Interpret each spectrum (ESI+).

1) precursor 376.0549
tall, above 33% of base peak: 97.991 [C5H3Cl+•]	116.001	180.034	182.012 [C9H7ClO2+•]	196.028 [C10H9ClO2+•]	198.043 [C10H11ClO2+•]	200.023 [C9H9ClO3+•]	214.038 [C10H11ClO3+•]	216.054 [C10H13ClO3+•]	218.035 [C9H11ClO4+•]	232.050. medium, 8-33%: 134.012	176.022	188.026 [C11H7ClN+].
Call: Tentative composition C16H14ClF3NO4+. (p = 0.66). RT 22 s.
Ranked candidates for C16H13ClF3NO4 [M+H]+: COC(=O)C(C)Oc1ccc(Oc2ncc(C(F)(F)F)cc2Cl)cc1 28%; something else 72%

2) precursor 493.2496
tall, above 33% of base peak: 126.055 [C6H8NO2+]	138.054 [C7H8NO2+]	144.067 [C9H8N2+•]	173.129 [C8H17N2O2+]	186.078 [C11H10N2O+•]	201.122. medium, 8-33%: 127.041 [C9H5N+•]	128.101	145.095	155.124	174.132	184.065	189.127 [C13H17O+]	204.087 [C8H14NO5+].
Call: Tentative composition C20H37N4O10+. (p = 0.54). RT 27 s.

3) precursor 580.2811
tall, above 33% of base peak: 126.054 [C6H8NO2+]	138.055 [C7H8NO2+]	144.064 [C6H10NO3+]	168.067	171.076 [C7H11N2O3+]	186.076 [C8H12NO4+]	189.087 [C7H13N2O4+]	189.122 [C8H17N2O3+]	204.087	219.132	270.146. medium, 8-33%: 84.043	98.058	366.141.
Call: Likely formula C23H41N5O12 ([M+H]+, ion C23H42N5O12+). (p = 0.90). RT 30 s.

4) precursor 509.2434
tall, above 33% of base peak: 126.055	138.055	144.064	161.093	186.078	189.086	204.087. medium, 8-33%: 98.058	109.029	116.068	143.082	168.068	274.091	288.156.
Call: By mass alone: 144.064 C6H10NO3+, 138.055 C7H8NO2+, 109.029 C6H5O2+. RT 36 s.

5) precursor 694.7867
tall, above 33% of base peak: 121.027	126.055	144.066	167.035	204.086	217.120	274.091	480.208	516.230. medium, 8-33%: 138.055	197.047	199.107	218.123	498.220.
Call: By mass alone: 144.066 C6H10NO3+, 138.055 C7H8NO2+, 126.055 C6H8NO2+. RT 43 s.

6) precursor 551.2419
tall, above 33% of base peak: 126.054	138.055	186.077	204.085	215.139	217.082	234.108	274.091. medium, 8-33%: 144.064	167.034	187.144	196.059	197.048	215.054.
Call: By mass alone: 144.064 C6H10NO3+, 138.055 C7H8NO2+. RT 55 s.

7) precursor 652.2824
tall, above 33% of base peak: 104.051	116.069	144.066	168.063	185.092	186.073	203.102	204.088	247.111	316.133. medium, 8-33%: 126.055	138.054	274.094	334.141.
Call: By mass alone: 126.055 C6H8NO2+. RT 101 s.

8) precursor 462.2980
tall, above 33% of base peak: 290.285 [C20H36N+]	308.292. medium, 8-33%: 105.067	155.010 [C3H8O5P+]	175.150	180.174 [C12H22N+]	184.072 [C5H15NO4P+]	291.287	388.262	444.286 [C23H43NO5P+]	462.295 [C23H45NO6P+ precursor]. short, below 8%: 93.069 [C7H9+]	166.158 [C11H20N+]	177.157.
Call: Tentatively the lipid LPE O-18:3 (C23H44NO6P, [M+H]+). (p = 0.56). RT 211 s.

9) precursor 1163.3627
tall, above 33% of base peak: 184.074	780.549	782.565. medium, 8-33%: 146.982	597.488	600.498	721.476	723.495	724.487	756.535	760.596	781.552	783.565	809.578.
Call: Unknown. RT 383 s.

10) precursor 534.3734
tall, above 33% of base peak: 307.108 [C16H20O4P+]	363.172 [C20H28O4P+]. medium, 8-33%: 251.047	364.175	419.234 [C24H36O4P+]	420.235	475.298 [C28H44O4P+]. short, below 8%: 95.077	105.925	137.135	178.999	269.046	365.170	531.485.
Call: Likely formula C31H49O4P ([M+NH4]+, ion C31H53NO4P+). (p = 0.71). RT 436 s.
Ranked candidates for C31H49O4P [M+NH4]+: CC(C)OP(=O)(Oc1ccc(C(C)(C)C)cc1C(C)(C)C)Oc1ccc(C(C)(C)C)cc1C(C)(C)C (in silico) 9%; CCCOP(=O)(Oc1ccc(C(C)(C)C)cc1C(C)(C)C)Oc1ccc(C(C)(C)C)cc1C(C)(C)C (in silico) 7%; something else 84%

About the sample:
Species: Mus musculus
Acquired on: impact
Run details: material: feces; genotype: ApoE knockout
Title: ApoE-Knockout Mice Hypoxia Antibiotics
